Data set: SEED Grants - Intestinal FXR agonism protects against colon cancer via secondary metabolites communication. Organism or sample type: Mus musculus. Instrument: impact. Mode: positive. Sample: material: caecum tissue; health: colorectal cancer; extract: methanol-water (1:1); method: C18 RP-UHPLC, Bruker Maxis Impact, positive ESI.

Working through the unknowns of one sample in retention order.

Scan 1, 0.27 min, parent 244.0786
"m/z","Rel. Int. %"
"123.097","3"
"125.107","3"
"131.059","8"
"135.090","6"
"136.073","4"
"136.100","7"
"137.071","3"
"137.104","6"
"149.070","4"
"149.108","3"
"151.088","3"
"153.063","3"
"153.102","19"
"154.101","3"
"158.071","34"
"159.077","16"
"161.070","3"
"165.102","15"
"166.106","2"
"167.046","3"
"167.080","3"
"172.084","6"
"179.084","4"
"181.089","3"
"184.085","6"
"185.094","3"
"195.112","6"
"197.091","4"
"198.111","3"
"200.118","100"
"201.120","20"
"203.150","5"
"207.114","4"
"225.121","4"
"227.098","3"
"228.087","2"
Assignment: Composition C8H15NNaO6+; not identified further. This ion alone may not settle the call. Some main peaks are unassigned, so the spectrum may be mixed.

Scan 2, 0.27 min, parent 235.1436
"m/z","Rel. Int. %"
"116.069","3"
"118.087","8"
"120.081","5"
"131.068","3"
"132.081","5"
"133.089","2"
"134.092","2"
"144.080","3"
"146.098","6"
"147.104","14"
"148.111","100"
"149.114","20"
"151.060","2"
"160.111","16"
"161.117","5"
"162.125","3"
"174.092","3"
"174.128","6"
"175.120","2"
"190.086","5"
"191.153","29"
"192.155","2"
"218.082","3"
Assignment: Ion C13H19N2O2+, likely [M+H]+ of C13H18N2O2; structure open. Confidence 0.73.
Fragment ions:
  191.153 = C12H19N2+ (loss of CO2)
  190.086 = C11H12NO2+ (loss of C2H7N)
  174.128 = C12H16N+ (loss of CH3NO2)
  160.111 = C11H14N+ (loss of C2H5NO2)
  148.111 = C10H14N+ (loss of C3H5NO2)
  147.104 = C10H13N+•
  132.081 = C9H10N+
  120.081 = C8H10N+
  118.087 = C5H12NO2+

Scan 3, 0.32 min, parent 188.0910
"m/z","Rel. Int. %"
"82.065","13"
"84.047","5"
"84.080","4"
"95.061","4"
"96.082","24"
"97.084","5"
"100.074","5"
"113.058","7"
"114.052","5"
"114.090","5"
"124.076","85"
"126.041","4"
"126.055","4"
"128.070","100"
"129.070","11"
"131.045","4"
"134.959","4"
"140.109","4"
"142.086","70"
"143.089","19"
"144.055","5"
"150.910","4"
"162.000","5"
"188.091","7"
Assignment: Tentative composition C8H14NO4+. This spectrum alone may not be enough to confirm it. Confidence 0.82.
Fragment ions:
  188.091 = C8H14NO4+ (precursor)
  142.086 = C7H12NO2+ (loss of CH2O2)
  128.070 = C6H10NO2+ (loss of C2H4O2)
  124.076 = C7H10NO+ (loss of CH2O2 + H2O)
  114.090 = C6H12NO+ (loss of C2H2O3)
  84.080 = C5H10N+
  82.065 = C5H8N+
Ranked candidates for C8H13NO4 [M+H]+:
  2-(prop-2-enylamino)pentanedioic acid, C=CCNC(CCC(=O)O)C(=O)O 0.07
  6-(carboxymethyl)piperidine-2-carboxylic acid, O=C(O)CC1CCCC(C(=O)O)N1 0.04
  2-(cyclopropylamino)pentanedioic acid, O=C(O)CCC(NC1CC1)C(=O)O 0.03
  other 0.86

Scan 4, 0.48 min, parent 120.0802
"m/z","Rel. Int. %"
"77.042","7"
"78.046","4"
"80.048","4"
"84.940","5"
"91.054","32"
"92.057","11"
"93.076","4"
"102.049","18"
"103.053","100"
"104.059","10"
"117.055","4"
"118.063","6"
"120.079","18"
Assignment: Composition C8H10N+; not identified further. A better scan would help confirm this. Confidence 0.98.
Fragment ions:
  103.053 = C8H7+ (loss of NH3)
  91.054 = C7H7+ (loss of CH3N)

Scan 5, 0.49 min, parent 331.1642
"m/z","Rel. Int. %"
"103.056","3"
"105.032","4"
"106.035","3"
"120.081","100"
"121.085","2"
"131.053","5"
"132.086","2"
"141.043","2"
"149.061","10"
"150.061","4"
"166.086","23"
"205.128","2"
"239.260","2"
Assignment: [2M+H]+ of C9H11NO2, probably Phenylalanine, NC(Cc1ccccc1)C(=O)O. Class: Carboxylic acids and derivatives. This ion alone may not settle the call. Confidence 0.87.
Fragment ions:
  166.086 = C9H12NO2+
  120.081 = C8H10N+ phenylalanine immonium

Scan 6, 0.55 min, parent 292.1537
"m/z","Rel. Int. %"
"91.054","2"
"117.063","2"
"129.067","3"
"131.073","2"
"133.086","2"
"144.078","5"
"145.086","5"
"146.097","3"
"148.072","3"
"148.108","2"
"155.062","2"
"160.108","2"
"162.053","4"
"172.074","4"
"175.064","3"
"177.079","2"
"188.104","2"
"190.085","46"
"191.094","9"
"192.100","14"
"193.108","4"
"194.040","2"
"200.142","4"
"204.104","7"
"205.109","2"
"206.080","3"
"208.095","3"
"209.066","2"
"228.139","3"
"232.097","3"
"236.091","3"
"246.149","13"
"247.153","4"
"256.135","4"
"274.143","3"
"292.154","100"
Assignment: Ion C16H22NO4+, likely [M+H]+ of C16H21NO4; structure open. Confidence 0.87.
Fragment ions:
  292.154 = C16H22NO4+ (precursor)
  274.143 = C16H20NO3+ (loss of H2O)
  246.149 = C15H20NO2+ (loss of CH2O2)
  236.091 = C12H14NO4+ (loss of C4H8)
  206.080 = C11H12NO3+ (loss of C5H10O)
  191.094 = C11H13NO2+•
  190.085 = C11H12NO2+
  162.053 = C9H8NO2+
  146.097 = C10H12N+
  145.086 = C7H13O3+
  91.054 = C7H7+

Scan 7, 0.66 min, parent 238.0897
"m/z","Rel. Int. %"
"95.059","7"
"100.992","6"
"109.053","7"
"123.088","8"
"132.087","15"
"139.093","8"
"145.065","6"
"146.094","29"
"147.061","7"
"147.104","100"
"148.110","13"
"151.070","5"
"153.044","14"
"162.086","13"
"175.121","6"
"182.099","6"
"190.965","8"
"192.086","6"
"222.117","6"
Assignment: Tentative composition C11H13N2O4+. What was isolated is the M+1 isotope of that ion. Confidence 0.56.

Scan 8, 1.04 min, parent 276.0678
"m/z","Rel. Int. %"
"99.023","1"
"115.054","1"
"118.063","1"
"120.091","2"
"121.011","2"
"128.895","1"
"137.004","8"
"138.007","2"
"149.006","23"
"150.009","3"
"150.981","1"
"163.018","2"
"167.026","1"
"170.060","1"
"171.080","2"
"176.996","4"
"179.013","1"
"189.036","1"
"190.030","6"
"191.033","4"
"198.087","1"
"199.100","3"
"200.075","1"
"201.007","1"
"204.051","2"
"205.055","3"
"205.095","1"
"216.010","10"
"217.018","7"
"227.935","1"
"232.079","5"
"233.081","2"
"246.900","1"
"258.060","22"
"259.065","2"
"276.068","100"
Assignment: Ion C14H14NO3S+, likely [M+H]+ of C14H13NO3S; structure open. Confidence 0.79.
Fragment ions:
  276.068 = C14H14NO3S+ (precursor)
  217.018 = C11H7NO2S+•
  216.010 = C11H6NO2S+ (loss of C3H8O)
  205.055 = C11H11NOS+•
  189.036 = C11H9OS+ (loss of C3H5NO2)
  171.080 = C12H11O+
  170.060 = C11H8NO+
  149.006 = C8H5OS+
  137.004 = C7H5OS+
  121.011 = C7H5S+
  115.054 = C9H7+

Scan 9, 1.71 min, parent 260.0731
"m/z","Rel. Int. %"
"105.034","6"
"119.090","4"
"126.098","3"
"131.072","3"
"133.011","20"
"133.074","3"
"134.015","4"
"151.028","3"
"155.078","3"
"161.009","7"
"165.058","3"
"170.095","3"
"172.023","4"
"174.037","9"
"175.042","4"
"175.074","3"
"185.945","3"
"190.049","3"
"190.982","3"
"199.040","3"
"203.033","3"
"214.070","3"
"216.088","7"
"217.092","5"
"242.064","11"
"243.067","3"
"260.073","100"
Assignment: Tentative composition C14H14NO2S+.

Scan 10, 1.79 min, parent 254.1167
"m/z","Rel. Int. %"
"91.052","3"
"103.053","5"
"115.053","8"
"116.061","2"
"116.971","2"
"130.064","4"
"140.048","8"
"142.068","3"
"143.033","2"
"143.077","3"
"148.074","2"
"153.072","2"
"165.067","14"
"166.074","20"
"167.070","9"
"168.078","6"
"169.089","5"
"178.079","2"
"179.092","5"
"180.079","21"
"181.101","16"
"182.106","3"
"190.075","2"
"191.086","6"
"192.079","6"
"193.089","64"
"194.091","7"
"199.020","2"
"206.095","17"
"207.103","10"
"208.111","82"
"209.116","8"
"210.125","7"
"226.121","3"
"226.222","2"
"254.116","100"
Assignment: Ion C16H16NO2+, likely [M+H]+ of C16H15NO2; structure open. A better scan would help confirm this. Confidence 0.72.
Fragment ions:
  254.116 = C16H16NO2+ (precursor)
  226.121 = C15H16NO+ (loss of CO)
  208.111 = C15H14N+ (loss of CH2O2)
  206.095 = C15H12N+ (loss of CH4O2)
  193.089 = C14H11N+•
  191.086 = C15H11+ (loss of CH5NO2)
  181.101 = C14H13+ (loss of C2H3NO2)
  140.048 = C10H6N+
  130.064 = C9H8N+

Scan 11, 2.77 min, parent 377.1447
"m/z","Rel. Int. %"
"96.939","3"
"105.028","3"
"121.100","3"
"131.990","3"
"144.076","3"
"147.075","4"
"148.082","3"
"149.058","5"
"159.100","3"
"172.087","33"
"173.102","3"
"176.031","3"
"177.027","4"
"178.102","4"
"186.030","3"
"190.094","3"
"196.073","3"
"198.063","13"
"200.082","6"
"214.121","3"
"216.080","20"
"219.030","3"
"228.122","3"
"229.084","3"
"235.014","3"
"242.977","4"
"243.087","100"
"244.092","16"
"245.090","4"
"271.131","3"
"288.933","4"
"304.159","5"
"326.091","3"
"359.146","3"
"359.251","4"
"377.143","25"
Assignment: [M+H]+ of C17H20N4O6, probably Riboflavin, Cc1cc2nc3c(=O)[nH]c(=O)nc-3n(CC(O)C(O)C(O)CO)c2cc1C. Class: Pteridines and derivatives. Confidence 0.90.
Fragment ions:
  377.143 = C17H21N4O6+ (precursor)
  243.087 = C12H11N4O2+ (*n1c2nc(=O)[nH]c(=O)c-2nc2cc(C)c(C)cc21)
  216.080 = C16H10N+
  200.082 = C11H10N3O+
  198.063 = C8H10N2O4+•
  172.087 = C10H10N3+
Ranked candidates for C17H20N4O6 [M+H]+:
  Riboflavin, Cc1cc2nc3c(=O)[nH]c(=O)nc-3n(CC(O)C(O)C(O)CO)c2cc1C 0.90
  other 0.10

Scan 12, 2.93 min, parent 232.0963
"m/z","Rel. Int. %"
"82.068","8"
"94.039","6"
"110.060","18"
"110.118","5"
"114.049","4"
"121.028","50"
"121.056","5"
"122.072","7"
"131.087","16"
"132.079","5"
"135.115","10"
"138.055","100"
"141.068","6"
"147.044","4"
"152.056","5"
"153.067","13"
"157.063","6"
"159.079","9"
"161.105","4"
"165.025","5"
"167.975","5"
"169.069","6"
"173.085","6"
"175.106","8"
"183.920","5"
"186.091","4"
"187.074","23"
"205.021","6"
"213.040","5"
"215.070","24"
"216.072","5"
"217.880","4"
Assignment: Tentative composition C13H14NO3+. This ion alone may not settle the call. Confidence 0.66.
Fragment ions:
  215.070 = C13H11O3+ (loss of NH3)
  187.074 = C12H11O2+ (loss of CH3NO)
  186.091 = C12H12NO+ (loss of CH2O2)
  147.044 = C9H7O2+ (loss of C4H7NO)
  138.055 = C7H8NO2+ (loss of C6H6O)
  121.028 = C7H5O2+
  110.060 = C6H8NO+

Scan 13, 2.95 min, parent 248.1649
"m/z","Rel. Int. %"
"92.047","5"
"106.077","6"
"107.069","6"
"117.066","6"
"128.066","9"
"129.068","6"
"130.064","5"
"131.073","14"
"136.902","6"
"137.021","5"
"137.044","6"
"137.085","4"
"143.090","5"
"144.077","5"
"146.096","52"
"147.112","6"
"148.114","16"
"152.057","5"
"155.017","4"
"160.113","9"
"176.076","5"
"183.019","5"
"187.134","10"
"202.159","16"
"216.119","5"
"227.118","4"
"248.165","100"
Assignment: Ion C15H22NO2+, likely [M+H]+ of C15H21NO2; structure open. A better scan would help confirm this. Confidence 0.70.
Fragment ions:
  248.165 = C15H22NO2+ (precursor)
  202.159 = C14H20N+ (loss of CH2O2)
  187.134 = C13H17N+•
  146.096 = C10H12N+
  131.073 = C9H9N+•
  130.064 = C9H8N+
  106.077 = C8H10+•

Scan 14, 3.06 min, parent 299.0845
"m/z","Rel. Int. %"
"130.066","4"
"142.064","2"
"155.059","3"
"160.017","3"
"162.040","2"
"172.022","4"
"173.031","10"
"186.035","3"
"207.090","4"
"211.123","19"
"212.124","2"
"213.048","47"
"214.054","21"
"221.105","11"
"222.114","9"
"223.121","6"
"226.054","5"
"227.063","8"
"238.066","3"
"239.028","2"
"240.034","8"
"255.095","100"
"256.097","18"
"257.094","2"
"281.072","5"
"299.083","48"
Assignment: Tentative composition C16H15N2O2S+. Confidence 0.72.
Fragment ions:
  299.083 = C16H15N2O2S+ (precursor)
  255.095 = C15H15N2S+ (loss of CO2)
  227.063 = C13H11N2S+ (loss of C3H4O2)
  213.048 = C12H9N2S+ (loss of C4H6O2)
  211.123 = C14H15N2+ (loss of C2O2S)

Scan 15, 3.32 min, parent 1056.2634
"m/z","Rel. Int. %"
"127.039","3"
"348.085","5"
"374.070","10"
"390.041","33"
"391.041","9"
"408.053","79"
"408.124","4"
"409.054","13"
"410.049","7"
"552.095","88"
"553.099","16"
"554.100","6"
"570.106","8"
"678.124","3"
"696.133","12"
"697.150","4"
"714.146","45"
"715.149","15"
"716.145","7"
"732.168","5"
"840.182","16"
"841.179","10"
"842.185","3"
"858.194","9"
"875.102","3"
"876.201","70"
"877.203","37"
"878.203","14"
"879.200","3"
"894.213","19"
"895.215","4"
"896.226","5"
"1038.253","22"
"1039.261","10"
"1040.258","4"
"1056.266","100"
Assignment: Neutral losses: H2O to 1038.253, C6H10O5 to 894.213, C6H12O6 to 876.201.

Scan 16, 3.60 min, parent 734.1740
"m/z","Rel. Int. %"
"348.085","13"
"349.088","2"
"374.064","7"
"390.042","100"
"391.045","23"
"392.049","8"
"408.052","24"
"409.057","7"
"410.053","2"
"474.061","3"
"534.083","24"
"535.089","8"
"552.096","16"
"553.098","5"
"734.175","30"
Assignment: Candidate ion formulas, none certain: C27H37NNaO21+ 0.26.
